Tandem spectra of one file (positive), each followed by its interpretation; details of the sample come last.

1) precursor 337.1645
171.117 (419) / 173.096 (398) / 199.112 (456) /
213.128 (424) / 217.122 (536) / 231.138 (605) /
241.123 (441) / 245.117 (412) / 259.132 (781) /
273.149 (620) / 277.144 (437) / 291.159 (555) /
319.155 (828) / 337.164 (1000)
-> Mass differences fit H2O to 319.155, CH2O2 to 291.159, C2H4O2 to 277.144, CH2O2 + H2O to 273.149. C18H25O6+; most likely C18H24O6 as [M+H]+. No structure assigned. Confidence 0.89. Eluted at 6.8 min.

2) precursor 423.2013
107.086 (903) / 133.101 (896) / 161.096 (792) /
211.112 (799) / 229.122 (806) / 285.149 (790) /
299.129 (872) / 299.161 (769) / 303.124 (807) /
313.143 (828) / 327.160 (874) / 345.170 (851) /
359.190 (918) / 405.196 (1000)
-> Assigned ions: 345.170 C20H25O5+, 327.160 C20H23O4+, 313.143 C19H21O4+, 303.124 C17H19O5+, 133.101 C10H13+, 107.086 C8H11+. Ion formula probably C22H31O8+. Confidence 0.79. Eluted at 6.8 min.

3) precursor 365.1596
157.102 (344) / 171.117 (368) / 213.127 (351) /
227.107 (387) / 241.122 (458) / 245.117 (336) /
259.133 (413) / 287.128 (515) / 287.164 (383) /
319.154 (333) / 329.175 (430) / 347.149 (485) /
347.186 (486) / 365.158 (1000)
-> Mass differences fit H2O to 347.149, CH2O2 to 319.154. Main product ions: 347.149 C19H23O6+, 287.128 C17H19O4+. C19H25O7+; most likely C19H24O7 as [M+H]+. No structure assigned. Confidence 0.89. Eluted at 6.8 min.

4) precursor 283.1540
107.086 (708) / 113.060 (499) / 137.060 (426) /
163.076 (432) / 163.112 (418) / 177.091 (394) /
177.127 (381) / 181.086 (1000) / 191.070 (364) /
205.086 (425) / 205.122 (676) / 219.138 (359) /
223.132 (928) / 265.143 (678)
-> Mass differences fit H2O to 265.143, C2H4O2 to 223.132, CH2O2 + H2O to 219.138. Main product ions: 265.143 C15H21O4+, 223.132 C13H19O3+, 181.086 C10H13O3+, 107.086 C8H11+. C15H23O5+; most likely C15H22O5 as [M+H]+. No structure assigned. Confidence 0.88. Eluted at 6.8 min.

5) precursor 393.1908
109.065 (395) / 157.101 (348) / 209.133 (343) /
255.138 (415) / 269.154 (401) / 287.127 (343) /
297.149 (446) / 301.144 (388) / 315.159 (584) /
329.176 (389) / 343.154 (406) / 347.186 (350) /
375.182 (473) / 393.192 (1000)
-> Mass differences fit CH2O2 to 347.186, CH2O2 + H2O to 329.176. C21H29O7+; most likely C21H28O7 as [M+H]+. No structure assigned. Confidence 0.86. Eluted at 7.1 min.

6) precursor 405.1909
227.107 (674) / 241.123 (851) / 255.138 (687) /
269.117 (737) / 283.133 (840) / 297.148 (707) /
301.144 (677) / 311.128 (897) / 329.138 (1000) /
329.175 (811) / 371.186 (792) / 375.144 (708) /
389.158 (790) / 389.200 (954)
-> C22H29O7+; most likely C22H28O7 as [M+H]+. No structure assigned. Confidence 0.83. Eluted at 7.1 min.

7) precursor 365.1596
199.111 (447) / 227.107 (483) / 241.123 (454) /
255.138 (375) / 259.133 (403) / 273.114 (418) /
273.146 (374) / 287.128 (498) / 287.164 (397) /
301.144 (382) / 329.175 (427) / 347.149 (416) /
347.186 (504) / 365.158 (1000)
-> Mass differences fit H2O to 347.149, CH2O2 + H2O to 301.144. Peaks explained: 287.128 C17H19O4+, 227.107 C15H15O2+. C19H25O7+; most likely C19H24O7 as [M+H]+. No structure assigned. Confidence 0.73. Eluted at 7.1 min.

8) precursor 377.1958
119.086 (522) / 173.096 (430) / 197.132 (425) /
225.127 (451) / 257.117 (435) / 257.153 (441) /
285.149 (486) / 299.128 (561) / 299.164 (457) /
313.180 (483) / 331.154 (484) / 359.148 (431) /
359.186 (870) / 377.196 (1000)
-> Mass differences fit H2O to 359.186, C2H6O to 331.154, CH2O2 + H2O to 313.180, C6H12O6 to 197.132. C21H29O6+; most likely C21H28O6 as [M+H]+. No structure assigned. Confidence 0.83. Eluted at 7.1 min.

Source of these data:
Source given for the study: environmental samples
Mass spectrometer: Q Exactive
Study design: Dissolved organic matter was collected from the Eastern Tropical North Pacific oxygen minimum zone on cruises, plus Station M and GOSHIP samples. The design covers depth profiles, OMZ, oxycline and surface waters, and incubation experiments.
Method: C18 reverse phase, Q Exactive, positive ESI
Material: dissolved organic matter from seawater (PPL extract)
Extract: solid phase extraction (PPL), methanol
Title: Lab ETNP 2017 and 2018
